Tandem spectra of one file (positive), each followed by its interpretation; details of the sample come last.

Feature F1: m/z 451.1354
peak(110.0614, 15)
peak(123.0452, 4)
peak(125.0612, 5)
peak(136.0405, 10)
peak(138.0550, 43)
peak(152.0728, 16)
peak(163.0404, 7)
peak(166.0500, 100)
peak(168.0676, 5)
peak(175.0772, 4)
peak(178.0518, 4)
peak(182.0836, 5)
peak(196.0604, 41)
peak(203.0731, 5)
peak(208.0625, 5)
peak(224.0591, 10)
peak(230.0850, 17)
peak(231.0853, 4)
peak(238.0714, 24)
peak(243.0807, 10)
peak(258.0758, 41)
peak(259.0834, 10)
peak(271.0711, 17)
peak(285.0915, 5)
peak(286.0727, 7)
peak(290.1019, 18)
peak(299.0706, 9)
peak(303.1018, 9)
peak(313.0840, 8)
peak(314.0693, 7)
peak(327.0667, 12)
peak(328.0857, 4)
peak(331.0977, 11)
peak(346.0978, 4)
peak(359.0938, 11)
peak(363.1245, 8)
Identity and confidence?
Best ion formula, uncertain: C20H23N2O10+. Retention time: 100 s.
Assigned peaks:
m/z 138.0550 C7H8NO2+
m/z 166.0500 C8H8NO3+
m/z 196.0604 C9H10NO4+
m/z 224.0591 C13H8N2O2+•
m/z 230.0850 C16H10N2+•
m/z 238.0714 C11H12NO5+
m/z 243.0807 C18H11O+
m/z 258.0758 C14H12NO4+
m/z 259.0834 C14H13NO4+•
m/z 271.0711 C14H11N2O4+
m/z 285.0915 C8H17N2O9+
m/z 286.0727 C15H12NO5+
m/z 290.1019 C15H16NO5+
m/z 299.0706 C8H15N2O10+
m/z 313.0840 C16H13N2O5+

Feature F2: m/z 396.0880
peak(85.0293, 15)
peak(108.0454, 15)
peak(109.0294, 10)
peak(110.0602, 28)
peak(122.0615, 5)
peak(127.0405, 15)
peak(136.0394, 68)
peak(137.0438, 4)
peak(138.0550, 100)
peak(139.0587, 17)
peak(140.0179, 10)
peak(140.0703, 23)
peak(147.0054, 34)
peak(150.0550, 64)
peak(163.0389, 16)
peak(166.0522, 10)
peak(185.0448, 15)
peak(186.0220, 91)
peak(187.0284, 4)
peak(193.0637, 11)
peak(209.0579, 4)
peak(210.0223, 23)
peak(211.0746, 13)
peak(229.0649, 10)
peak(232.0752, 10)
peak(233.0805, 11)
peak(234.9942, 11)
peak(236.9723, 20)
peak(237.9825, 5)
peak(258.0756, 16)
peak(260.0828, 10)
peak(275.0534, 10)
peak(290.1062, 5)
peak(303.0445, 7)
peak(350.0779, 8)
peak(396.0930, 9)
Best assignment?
Reads as calcium adduct ion (CaC12H24N2O8S+). Retention time: 100 s.

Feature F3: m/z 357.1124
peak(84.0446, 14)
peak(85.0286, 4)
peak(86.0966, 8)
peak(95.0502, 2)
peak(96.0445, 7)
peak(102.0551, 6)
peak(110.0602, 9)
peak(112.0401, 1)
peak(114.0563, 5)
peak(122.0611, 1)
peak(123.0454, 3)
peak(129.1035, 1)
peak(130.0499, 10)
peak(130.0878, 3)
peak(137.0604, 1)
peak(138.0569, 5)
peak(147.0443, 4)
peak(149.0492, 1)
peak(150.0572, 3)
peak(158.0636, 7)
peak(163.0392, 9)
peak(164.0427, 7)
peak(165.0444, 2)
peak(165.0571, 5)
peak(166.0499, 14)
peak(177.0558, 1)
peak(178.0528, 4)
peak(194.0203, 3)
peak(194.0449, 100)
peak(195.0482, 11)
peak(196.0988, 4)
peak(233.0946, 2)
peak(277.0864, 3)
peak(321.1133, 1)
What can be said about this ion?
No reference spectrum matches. Candidate ion formulas, none certain: C15H21N2O6S+ (score 0.16, explains 93%). By mass alone: 130.0499 C5H8NO3+, 102.0551 C4H8NO2+, 86.0966 C5H12N+, 84.0446 C4H6NO+. Retention time: 99 s.

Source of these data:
Organism: Zea mays with Bacillus subtilis
Mass spectrometer: Q-Exactive
Preparation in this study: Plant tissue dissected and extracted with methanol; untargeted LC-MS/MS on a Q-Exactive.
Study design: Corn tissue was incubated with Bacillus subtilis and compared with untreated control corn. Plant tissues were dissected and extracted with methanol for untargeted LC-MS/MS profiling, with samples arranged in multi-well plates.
Treatment: Bacillus subtilis inoculation
Material: corn plant tissue
Extract: methanol
Data set: Corn-Bacillus Interaction V
MassIVE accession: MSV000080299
